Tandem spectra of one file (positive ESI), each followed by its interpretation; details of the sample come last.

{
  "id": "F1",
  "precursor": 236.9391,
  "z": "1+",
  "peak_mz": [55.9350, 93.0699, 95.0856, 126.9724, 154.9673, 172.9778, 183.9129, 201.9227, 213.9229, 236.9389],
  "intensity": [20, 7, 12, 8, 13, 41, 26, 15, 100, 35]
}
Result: Reads as inorganic or metal-containing ion. Observed at 7.9 min.

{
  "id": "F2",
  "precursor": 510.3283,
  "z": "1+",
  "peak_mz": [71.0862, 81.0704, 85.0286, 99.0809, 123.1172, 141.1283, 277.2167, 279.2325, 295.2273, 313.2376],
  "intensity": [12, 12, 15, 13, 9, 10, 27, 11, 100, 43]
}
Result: Ion C24H48NO10+, likely [M+NH4]+ of C24H44O10; structure open. Observed at 7.9 min.
Peak formulas, by exact mass: 313.2376: C18H33O4+ loss of C6H15NO6 | 279.2325: C18H31O2+ | 277.2167: C18H29O2+ | 141.1283: C9H17O+ | 123.1172: C9H15+ | 99.0809: C6H11O+ | 85.0286: C4H5O2+ | 81.0704: C6H9+ | 71.0862: C5H11+

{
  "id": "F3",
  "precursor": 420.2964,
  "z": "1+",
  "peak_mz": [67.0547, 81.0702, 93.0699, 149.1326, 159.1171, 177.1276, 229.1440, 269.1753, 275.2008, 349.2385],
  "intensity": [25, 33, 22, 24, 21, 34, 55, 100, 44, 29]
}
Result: Ion C21H42NO7+, likely [M+NH4]+ of C21H38O7; structure open. Observed at 7.3 min.
Peak formulas, by exact mass: 349.2385: C21H33O4+ loss of H9NO3 | 275.2008: C18H27O2+ loss of C3H15NO5 | 229.1440: C12H21O4+ loss of C9H21NO3 | 177.1276: C12H17O+ | 159.1171: C12H15+ | 149.1326: C11H17+ | 93.0699: C7H9+ | 81.0702: C6H9+ | 67.0547: C5H7+

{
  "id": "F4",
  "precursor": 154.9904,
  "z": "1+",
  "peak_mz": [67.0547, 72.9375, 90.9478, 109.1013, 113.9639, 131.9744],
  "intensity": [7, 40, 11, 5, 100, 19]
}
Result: Reads as inorganic or metal-containing ion. Observed at 7.6 min.

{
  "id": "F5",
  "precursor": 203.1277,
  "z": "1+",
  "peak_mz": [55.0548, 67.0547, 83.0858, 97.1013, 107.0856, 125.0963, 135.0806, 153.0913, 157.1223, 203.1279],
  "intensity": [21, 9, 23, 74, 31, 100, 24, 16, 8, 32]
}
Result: Tentatively COC(=O)CCCCCCCC(=O)O (C10H18O4, [M+H]+). Observed at 7.5 min.
Candidates for C10H18O4 [M+H]+, with the chance of each: COC(=O)CCCCCCCC(=O)O: 0.66 | Sebacic acid, O=C(O)CCCCCCCCC(=O)O: 0.09 | not listed: 0.25
Peak formulas, by exact mass: 203.1279: precursor | 157.1223: C9H17O2+ loss of CH2O2 | 153.0913: C9H13O2+ loss of CH6O2 | 135.0806: C9H11O+ loss of CH8O3 | 125.0963: C8H13O+ loss of C2H6O3 | 107.0856: C8H11+ loss of C2H8O4 | 97.1013: C7H13+ loss of C3H6O4 | 83.0858: C6H11+ loss of C4H8O4 | 67.0547: C5H7+ loss of C5H12O4 | 55.0548: C4H7+ loss of C6H12O4

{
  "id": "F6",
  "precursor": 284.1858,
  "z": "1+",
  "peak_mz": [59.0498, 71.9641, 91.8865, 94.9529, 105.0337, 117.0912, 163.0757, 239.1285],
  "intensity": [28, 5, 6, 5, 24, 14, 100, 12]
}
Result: Best ion formula, uncertain: C15H26NO4+. Some main peaks are unassigned, so the spectrum may be mixed. Observed at 7.9 min.

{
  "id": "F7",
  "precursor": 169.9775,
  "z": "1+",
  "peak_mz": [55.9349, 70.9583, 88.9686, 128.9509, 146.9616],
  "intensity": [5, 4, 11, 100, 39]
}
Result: Reads as inorganic or metal-containing ion. Observed at 7.4 min.

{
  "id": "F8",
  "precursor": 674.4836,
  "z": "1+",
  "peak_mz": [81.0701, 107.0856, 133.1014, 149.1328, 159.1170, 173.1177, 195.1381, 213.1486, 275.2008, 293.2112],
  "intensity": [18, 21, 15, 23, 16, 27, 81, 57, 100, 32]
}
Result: Ion C36H68NO10+, likely [M+NH4]+ of C36H64O10; structure open. Observed at 7.8 min.
Peak formulas, by exact mass: 293.2112: C18H29O3+ | 275.2008: C18H27O2+ | 213.1486: C12H21O3+ | 195.1381: C12H19O2+ | 173.1177: C9H17O3+ | 159.1170: C12H15+ | 149.1328: C11H17+ | 133.1014: C10H13+ | 107.0856: C8H11+ | 81.0701: C6H9+

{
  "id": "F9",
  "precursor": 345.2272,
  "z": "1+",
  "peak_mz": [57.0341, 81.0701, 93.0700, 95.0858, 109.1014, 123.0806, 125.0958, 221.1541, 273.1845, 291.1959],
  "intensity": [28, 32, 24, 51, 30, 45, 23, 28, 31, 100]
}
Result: Ion C18H33O6+, likely [M+H]+ of C18H32O6; structure open. Observed at 7.1 min.
Candidates for C18H32O6 [M+H]+, with the chance of each: delta14-10-PhytoF, CCC(O)C=CC1OC(C(O)CCCCCCCC(=O)O)CC1O: 0.07 | FA 18:2+4O, CCC(O)C1CC(O)C(C=CC(O)CCCCCCCC(=O)O)O1: 0.06 | delta10-13-PhytoF, CCC1OC(C(O)C=CC(O)CCCCCCCC(=O)O)CC1O: 0.04 | delta14-9-PhytoF, CCC(O)C=CC(O)C1CC(O)C(CCCCCCCC(=O)O)O1: 0.04 | not listed: 0.79
Peak formulas, by exact mass: 291.1959: C18H27O3+ loss of 3 H2O | 273.1845: C18H25O2+ loss of H8O4 | 125.0958: C8H13O+ | 123.0806: C8H11O+ | 109.1014: C8H13+ | 95.0858: C7H11+ | 93.0700: C7H9+ | 81.0701: C6H9+ | 57.0341: C3H5O+

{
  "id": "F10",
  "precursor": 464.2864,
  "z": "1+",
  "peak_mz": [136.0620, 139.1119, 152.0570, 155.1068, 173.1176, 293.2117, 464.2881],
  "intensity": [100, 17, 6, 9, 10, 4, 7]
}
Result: Ion C23H38N5O5+, likely [M+H]+ of C23H37N5O5; structure open. Observed at 7.6 min.
Peak formulas, by exact mass: 464.2881: precursor | 293.2117: C18H29O3+ loss of C5H9N5O2 | 173.1176: C9H17O3+ | 155.1068: C9H15O2+ | 152.0570: C5H6N5O+ | 139.1119: C9H15O+ | 136.0620: C5H6N5+

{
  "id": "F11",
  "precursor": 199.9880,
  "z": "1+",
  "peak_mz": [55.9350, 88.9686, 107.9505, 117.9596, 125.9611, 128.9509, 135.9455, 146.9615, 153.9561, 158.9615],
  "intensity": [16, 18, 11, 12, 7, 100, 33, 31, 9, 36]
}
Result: Reads as inorganic or metal-containing ion. Observed at 7.6 min.

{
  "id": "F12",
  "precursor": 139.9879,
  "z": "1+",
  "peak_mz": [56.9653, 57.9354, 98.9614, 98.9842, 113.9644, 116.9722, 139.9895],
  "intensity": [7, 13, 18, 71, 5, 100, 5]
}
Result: Reads as inorganic or metal-containing ion. Observed at 7.9 min.

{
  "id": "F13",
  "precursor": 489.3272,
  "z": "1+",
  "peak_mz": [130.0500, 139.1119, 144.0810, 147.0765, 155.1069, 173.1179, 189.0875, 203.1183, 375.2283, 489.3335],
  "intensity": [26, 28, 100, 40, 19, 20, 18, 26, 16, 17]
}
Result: Fragments with one fitting formula: 173.1179 C9H17O3+, 155.1069 C9H15O2+, 147.0765 C5H11N2O3+, 144.0810 C10H10N+, 139.1119 C9H15O+, 130.0500 C5H8NO3+. No formula scored well. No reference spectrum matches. Observed at 7.9 min.

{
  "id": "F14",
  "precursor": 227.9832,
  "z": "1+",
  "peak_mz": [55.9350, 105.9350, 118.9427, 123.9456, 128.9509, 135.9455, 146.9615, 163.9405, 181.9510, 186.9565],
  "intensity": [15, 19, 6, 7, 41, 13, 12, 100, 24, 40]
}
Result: Reads as inorganic or metal-containing ion. Observed at 7.6 min.

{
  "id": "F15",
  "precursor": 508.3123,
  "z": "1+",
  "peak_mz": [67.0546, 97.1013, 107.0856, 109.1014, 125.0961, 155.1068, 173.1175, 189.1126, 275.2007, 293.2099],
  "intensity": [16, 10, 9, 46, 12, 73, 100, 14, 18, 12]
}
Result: Best ion formula, uncertain: C24H46NO10+. Observed at 7.3 min.
Peak formulas, by exact mass: 275.2007: C18H27O2+ | 189.1126: C9H17O4+ | 173.1175: C9H17O3+ | 155.1068: C9H15O2+ | 125.0961: C8H13O+ | 109.1014: C8H13+ | 107.0856: C8H11+ | 97.1013: C7H13+ | 67.0546: C5H7+

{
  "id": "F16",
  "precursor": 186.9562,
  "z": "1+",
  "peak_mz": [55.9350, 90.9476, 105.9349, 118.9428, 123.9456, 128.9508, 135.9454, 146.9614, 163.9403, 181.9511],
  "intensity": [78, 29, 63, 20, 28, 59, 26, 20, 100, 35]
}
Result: Reads as inorganic or metal-containing ion. Observed at 8.0 min.

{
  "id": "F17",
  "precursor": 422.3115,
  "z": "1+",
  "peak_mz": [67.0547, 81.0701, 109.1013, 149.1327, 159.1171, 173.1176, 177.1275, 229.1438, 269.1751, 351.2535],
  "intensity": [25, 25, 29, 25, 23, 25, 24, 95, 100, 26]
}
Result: Composition C21H44NO7+; not identified further. Class: Fatty Acyls. Observed at 7.7 min.
Peak formulas, by exact mass: 351.2535: C21H35O4+ loss of H9NO3 | 229.1438: C12H21O4+ loss of C9H23NO3 | 177.1275: C12H17O+ | 173.1176: C9H17O3+ | 159.1171: C12H15+ | 149.1327: C11H17+ | 109.1013: C8H13+ | 81.0701: C6H9+ | 67.0547: C5H7+

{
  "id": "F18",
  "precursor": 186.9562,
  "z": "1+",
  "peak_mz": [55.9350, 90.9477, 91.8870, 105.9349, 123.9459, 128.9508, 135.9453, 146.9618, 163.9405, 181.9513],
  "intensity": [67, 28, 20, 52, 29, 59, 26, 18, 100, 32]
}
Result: Reads as inorganic or metal-containing ion. Observed at 7.6 min.

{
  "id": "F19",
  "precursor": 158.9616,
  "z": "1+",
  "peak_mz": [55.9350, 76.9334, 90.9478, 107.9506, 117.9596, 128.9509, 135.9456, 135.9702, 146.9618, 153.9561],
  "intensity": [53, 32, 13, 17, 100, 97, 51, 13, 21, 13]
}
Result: Reads as inorganic or metal-containing ion. Observed at 7.4 min.

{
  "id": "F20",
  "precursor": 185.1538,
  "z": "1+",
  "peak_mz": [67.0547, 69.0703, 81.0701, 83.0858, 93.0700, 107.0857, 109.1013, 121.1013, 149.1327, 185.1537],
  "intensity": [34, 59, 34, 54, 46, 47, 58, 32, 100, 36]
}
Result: Likely delta-Undecalactone, CCCCCCC1CCCC(=O)O1 or a close isomer (C11H20O2, [M+H]+). Observed at 7.8 min.
Candidates, with the chance of each: delta-Undecalactone, CCCCCCC1CCCC(=O)O1 as [M+H]+: 0.15 | 11-hydroxyundecanoic acid, O=C(O)CCCCCCCCCCO as [M+H-H2O]+: 0.06 | CCCCCCC1(C)CCC(=O)O1 as [M+H]+: 0.04 | not listed: 0.75
Peak formulas, by exact mass: 185.1537: precursor | 149.1327: C11H17+ loss of 2 H2O | 109.1013: C8H13+ loss of C3H8O2 | 107.0857: C8H11+ loss of C3H10O2 | 93.0700: C7H9+ loss of C4H12O2 | 83.0858: C6H11+ loss of C5H10O2 | 81.0701: C6H9+ loss of C5H12O2 | 69.0703: C5H9+ loss of C6H12O2 | 67.0547: C5H7+ loss of C6H14O2

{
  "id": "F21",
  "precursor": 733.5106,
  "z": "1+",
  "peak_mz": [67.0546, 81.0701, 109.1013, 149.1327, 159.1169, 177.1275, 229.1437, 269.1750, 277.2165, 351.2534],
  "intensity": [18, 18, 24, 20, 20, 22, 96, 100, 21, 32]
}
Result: Formula candidates: C39H73O12+ (score 0.76, explains 100%). Top candidate: [M+H]+ of C39H72O12. If C39H73O12+: peaks explained: 351.2534 C21H35O4+, 277.2165 C18H29O2+, 269.1750 C15H25O4+, 229.1437 C12H21O4+, 177.1275 C12H17O+, 159.1169 C12H15+, 149.1327 C11H17+, 109.1013 C8H13+, 81.0701 C6H9+, 67.0546 C5H7+. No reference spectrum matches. Observed at 7.7 min.

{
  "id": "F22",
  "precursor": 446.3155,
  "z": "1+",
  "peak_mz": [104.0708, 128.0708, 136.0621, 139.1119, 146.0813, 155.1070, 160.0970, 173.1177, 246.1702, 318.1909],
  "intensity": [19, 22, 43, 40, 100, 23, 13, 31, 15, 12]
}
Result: Fragments with one fitting formula: 173.1177 C9H17O3+, 160.0970 C7H14NO3+, 155.1070 C9H15O2+, 146.0813 C6H12NO3+, 139.1119 C9H15O+, 136.0621 C5H6N5+, 128.0708 C6H10NO2+, 104.0708 C4H10NO2+. No formula scored well. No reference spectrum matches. Observed at 7.3 min.

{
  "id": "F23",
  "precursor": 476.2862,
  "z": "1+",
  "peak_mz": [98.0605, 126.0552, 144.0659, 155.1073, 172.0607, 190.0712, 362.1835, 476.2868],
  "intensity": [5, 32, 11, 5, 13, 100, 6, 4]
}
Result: Fragments with one fitting formula: 172.0607 C7H10NO4+, 144.0659 C6H10NO3+, 126.0552 C6H8NO2+, 98.0605 C5H8NO+. No formula scored well. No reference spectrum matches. Observed at 7.1 min.

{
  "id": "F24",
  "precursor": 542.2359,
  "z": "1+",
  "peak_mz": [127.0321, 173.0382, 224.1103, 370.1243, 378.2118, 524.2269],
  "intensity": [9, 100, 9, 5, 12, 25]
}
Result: Precursor loses H2O to 524.2269. Formula candidates: C25H40N3O6S2+ (score 0.15, explains 73%). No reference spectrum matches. Observed at 7.9 min.

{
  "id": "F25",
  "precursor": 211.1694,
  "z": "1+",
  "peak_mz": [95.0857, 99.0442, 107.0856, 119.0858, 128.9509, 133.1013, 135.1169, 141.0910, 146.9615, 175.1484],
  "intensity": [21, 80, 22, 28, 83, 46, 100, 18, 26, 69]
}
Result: Ion C13H23O2+, likely [M+H]+ of C13H22O2; structure open. Observed at 7.3 min.
Peak formulas, by exact mass: 175.1484: C13H19+ loss of 2 H2O | 141.0910: C8H13O2+ loss of C5H10 | 135.1169: C10H15+ loss of C3H8O2 | 133.1013: C10H13+ loss of C3H10O2 | 107.0856: C8H11+ loss of C5H12O2 | 99.0442: C5H7O2+ loss of C8H16 | 95.0857: C7H11+ loss of C6H12O2

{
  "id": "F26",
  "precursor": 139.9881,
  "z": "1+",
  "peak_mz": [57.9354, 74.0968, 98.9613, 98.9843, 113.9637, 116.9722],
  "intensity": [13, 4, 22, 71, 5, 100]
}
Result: Reads as inorganic or metal-containing ion. Observed at 7.5 min.

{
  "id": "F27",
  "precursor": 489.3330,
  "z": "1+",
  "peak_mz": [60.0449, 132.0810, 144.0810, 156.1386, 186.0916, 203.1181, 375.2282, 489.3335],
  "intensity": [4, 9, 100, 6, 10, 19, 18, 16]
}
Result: Ion C28H45N2O5+, likely [M+H]+ of C28H44N2O5; structure open. Observed at 7.9 min.
Peak formulas, by exact mass: 489.3335: precursor | 375.2282: C21H31N2O4+ loss of C7H14O | 203.1181: C12H15N2O+ | 186.0916: C12H12NO+ | 156.1386: C9H18NO+ | 144.0810: C10H10N+ | 132.0810: C9H10N+ | 60.0449: C2H6NO+

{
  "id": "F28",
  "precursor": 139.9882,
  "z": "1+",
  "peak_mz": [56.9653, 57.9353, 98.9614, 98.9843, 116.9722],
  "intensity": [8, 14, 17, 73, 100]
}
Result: Reads as inorganic or metal-containing ion. Observed at 7.2 min.

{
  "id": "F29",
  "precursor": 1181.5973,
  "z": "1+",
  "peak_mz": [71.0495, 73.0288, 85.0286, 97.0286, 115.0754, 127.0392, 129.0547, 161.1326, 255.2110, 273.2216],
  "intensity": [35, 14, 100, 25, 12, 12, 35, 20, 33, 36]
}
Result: [M+H]+ of C56H92O26; a weak lead is CC1CCC2(OC1)OC1CC3C4CCC5CC(OC6OC(CO)C(OC7OC(CO)C(O)C(OC8OCC(O)C(O)C8O)C7OC7OC(CO)C(O)C(O)C7O)C(O)C6OC6OC(C)C(O)C(O)C6O)CCC5(C)C4CCC3(C)C1C2C or something close to it. Class: Steroids and steroid derivatives. Observed at 7.2 min.
Peak formulas, by exact mass: 273.2216: C19H29O+ | 255.2110: C19H27+ | 161.1326: C12H17+ | 129.0547: C6H9O3+ | 127.0392: C6H7O3+ | 115.0754: C6H11O2+ | 97.0286: C5H5O2+ | 85.0286: C4H5O2+ | 73.0288: C3H5O2+ | 71.0495: C4H7O+

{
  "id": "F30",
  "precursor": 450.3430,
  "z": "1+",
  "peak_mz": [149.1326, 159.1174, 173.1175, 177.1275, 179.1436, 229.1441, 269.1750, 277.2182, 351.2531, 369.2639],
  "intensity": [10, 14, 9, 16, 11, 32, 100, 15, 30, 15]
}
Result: Fragments with one fitting formula: 173.1175 C9H17O3+, 159.1174 C12H15+, 149.1326 C11H17+. Formula candidates: C23H48NO7+ (score 0.40, explains 71%). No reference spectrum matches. Observed at 7.7 min.

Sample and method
Instrument: Q Exactive
Method: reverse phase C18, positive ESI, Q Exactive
Extract: methanol-water 1:1
Material: Tomato
Data set: Burger ingredients common human diet
MassIVE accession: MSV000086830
